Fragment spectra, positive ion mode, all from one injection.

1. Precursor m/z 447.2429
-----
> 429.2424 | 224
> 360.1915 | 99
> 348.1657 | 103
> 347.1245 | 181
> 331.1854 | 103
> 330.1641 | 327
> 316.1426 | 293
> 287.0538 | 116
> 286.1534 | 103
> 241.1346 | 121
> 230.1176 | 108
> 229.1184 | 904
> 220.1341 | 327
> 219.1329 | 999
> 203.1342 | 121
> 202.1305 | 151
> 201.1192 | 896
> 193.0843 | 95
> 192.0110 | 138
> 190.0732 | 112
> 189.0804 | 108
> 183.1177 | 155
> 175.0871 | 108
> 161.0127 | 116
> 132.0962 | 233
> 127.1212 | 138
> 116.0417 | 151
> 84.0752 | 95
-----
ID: C19H35N4O8+; most likely C19H34N4O8 as [M+H]+. No structure assigned. This scan alone may not settle the call. Eluted at 130 s.
Peak assignments: 127.1212 C7H15N2+; 175.0871 C10H11N2O+; 193.0843 C11H13O3+; 219.1329 C9H19N2O4+; 229.1184 C10H17N2O4+; 230.1176 C14H16NO2+; 286.1534 C16H20N3O2+; 330.1641 C14H24N3O6+; 331.1854 C15H27N2O6+

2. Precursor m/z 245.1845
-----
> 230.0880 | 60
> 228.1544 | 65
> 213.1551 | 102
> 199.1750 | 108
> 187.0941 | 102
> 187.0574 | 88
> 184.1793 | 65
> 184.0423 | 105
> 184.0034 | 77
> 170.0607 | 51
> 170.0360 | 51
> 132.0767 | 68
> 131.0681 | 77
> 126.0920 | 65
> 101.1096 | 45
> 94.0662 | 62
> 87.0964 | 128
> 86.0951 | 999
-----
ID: C12H25N2O3+; most likely C12H24N2O3 as [M+H]+. No structure assigned. Class: Carboxylic acids and derivatives. Eluted at 130 s.
Ranked candidates for C12H24N2O3 [M+H]+: Leucylleucine, CC(C)CC(N)C(=O)NC(CC(C)C)C(=O)O, p=0.09; H-Leu-Ile-OH, CCC(C)C(NC(=O)C(N)CC(C)C)C(=O)O, p=0.07; H-Ile-Leu-OH, CCC(C)C(N)C(=O)NC(CC(C)C)C(=O)O, p=0.03; something else, p=0.81
Peak assignments: 86.0951 C5H12N+; 126.0920 C7H12NO+

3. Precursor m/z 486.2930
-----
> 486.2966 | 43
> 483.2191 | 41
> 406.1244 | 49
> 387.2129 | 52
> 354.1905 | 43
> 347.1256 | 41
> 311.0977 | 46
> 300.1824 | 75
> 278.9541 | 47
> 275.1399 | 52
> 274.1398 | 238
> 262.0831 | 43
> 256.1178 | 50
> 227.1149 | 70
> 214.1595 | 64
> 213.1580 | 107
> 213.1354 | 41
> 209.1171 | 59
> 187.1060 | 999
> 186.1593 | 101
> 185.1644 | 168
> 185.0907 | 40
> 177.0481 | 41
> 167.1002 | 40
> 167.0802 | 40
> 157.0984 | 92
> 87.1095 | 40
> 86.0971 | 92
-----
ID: C22H40N5O7+; most likely C22H39N5O7 as [M+H]+. No structure assigned. This scan alone may not settle the call. Eluted at 131 s.
Ranked candidates for C22H39N5O7 [M+H]+: CC(C)CC(NC(=O)C(N)C(C)C)C(=O)NC(CO)C(=O)N1CCCC1C(=O)NC(C)C(=O)O, p=0.30; CCC(C)C(NC(=O)C(N)C(C)C)C(=O)NC(CO)C(=O)N1CCCC1C(=O)NC(C)C(=O)O (in silico), p=0.05; something else, p=0.65
Peak assignments: 86.0971 C5H12N+; 185.1644 C10H21N2O+; 186.1593 C9H20N3O+; 187.1060 C8H15N2O3+; 209.1171 C12H17O3+; 213.1580 C11H21N2O2+; 214.1595 C15H20N+

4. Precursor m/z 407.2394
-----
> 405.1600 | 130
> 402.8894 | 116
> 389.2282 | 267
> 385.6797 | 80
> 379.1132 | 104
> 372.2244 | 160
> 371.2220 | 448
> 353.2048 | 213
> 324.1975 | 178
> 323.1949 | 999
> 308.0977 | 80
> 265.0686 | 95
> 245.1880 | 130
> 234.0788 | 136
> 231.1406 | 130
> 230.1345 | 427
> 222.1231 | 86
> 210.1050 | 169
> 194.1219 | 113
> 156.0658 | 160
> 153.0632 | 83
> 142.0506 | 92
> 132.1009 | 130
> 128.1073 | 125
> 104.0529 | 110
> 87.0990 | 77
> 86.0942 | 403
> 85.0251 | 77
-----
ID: Neutral losses: H2O to 389.2282, 3 H2O to 353.2048, C6H10O5 to 245.1880. By mass alone: 128.1073 C7H14NO+. Eluted at 134 s.

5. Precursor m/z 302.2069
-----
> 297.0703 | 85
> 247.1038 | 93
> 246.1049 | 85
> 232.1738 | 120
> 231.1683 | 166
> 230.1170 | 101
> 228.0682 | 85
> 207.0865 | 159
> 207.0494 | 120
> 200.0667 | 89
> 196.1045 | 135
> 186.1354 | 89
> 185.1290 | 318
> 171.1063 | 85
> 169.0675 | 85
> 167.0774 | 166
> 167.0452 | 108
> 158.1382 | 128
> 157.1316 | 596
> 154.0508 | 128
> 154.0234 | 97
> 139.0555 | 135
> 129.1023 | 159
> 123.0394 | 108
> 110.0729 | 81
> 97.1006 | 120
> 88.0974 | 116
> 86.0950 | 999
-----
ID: Ion formula probably C14H28N3O4+. Eluted at 136 s.
Ranked candidates for C14H27N3O4 [M+H]+: Ala-Ile-Val, CCC(C)C(NC(=O)C(C)N)C(=O)NC(C(=O)O)C(C)C, p=0.37; Ile-Ala-Val, CCC(C)C(N)C(=O)NC(C)C(=O)NC(C(=O)O)C(C)C, p=0.09; Ala-Leu-Val, CC(C)CC(NC(=O)C(C)N)C(=O)NC(C(=O)O)C(C)C, p=0.09; Leu-Ala-Val, CC(C)CC(N)C(=O)NC(C)C(=O)NC(C(=O)O)C(C)C, p=0.04; something else, p=0.41
Peak assignments: 86.0950 C5H12N+; 97.1006 C7H13+; 123.0394 C2H7N2O4+; 129.1023 C6H13N2O+; 157.1316 C8H17N2O+; 231.1683 C11H23N2O3+

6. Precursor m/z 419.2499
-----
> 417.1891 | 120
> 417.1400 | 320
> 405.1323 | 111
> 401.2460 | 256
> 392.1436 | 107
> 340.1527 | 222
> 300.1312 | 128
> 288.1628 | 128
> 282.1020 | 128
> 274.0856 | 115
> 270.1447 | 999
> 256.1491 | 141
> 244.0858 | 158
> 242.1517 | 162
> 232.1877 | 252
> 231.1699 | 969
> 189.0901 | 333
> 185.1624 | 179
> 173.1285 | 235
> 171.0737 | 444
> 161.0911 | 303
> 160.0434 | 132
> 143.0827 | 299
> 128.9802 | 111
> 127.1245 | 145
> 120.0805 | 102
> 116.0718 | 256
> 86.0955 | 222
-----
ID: Ion formula probably C18H35N4O7+. Eluted at 137 s.
Ranked candidates for C18H34N4O7 [M+H]+: CC(C)CC(NC(=O)C(NC(=O)C(NC(=O)C(N)CO)C(C)O)C(C)C)C(=O)O, p=0.23; CCC(C)C(NC(=O)C(NC(=O)C(NC(=O)C(N)CO)C(C)O)C(C)C)C(=O)O (in silico), p=0.03; something else, p=0.74
Peak assignments: 86.0955 C5H12N+; 120.0805 C8H10N+; 128.9802 C4HO5+; 161.0911 C6H13N2O3+; 173.1285 C8H17N2O2+; 185.1624 C10H21N2O+; 189.0901 C12H13O2+; 231.1699 C11H23N2O3+; 242.1517 C16H20NO+; 256.1491 C8H22N3O6+

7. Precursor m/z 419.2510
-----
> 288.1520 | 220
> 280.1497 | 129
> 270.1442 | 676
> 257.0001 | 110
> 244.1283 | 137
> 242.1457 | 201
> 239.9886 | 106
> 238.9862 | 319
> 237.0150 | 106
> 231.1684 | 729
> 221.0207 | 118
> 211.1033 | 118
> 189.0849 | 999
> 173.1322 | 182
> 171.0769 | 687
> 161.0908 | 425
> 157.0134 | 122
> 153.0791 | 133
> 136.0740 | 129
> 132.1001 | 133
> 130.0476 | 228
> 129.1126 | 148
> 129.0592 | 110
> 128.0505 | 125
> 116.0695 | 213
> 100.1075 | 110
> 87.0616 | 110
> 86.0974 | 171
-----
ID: Ion formula probably C18H35N4O7+. This scan alone may not settle the call. Eluted at 138 s.
Peak assignments: 116.0695 C5H10NO2+; 129.1126 C5H13N4+; 136.0740 C8H10NO+; 157.0134 C6H5O5+; 161.0908 C6H13N2O3+; 171.0769 C7H11N2O3+; 173.1322 C13H17+; 189.0849 C7H13N2O4+; 211.1033 C5H15N4O5+; 231.1684 C11H23N2O3+; 244.1283 C10H18N3O4+; 270.1442 C12H20N3O4+; 280.1497 C10H22N3O6+; 288.1520 C12H22N3O5+

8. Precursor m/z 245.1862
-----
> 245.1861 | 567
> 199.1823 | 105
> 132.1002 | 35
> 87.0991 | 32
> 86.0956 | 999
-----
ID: C12H25N2O3+; most likely C12H24N2O3 as [M+H]+. No structure assigned. Class: Carboxylic acids and derivatives. This scan alone may not settle the call. Eluted at 141 s.
Ranked candidates for C12H24N2O3 [M+H]+: Leucylleucine, CC(C)CC(N)C(=O)NC(CC(C)C)C(=O)O, p=0.13; H-Leu-Ile-OH, CCC(C)C(NC(=O)C(N)CC(C)C)C(=O)O, p=0.06; H-Ile-Leu-OH, CCC(C)C(N)C(=O)NC(CC(C)C)C(=O)O, p=0.03; something else, p=0.78
Peak assignments: 86.0956 C5H12N+; 245.1861 precursor

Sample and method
Source: Homo sapiens
Acquired on: maXis
Method: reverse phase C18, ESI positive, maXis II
Clinical group: healthy
Extract: methanol-water (1:1)
Material: feces
Data set: twin study
Keywords: fecal, NAFLD, twins
Repository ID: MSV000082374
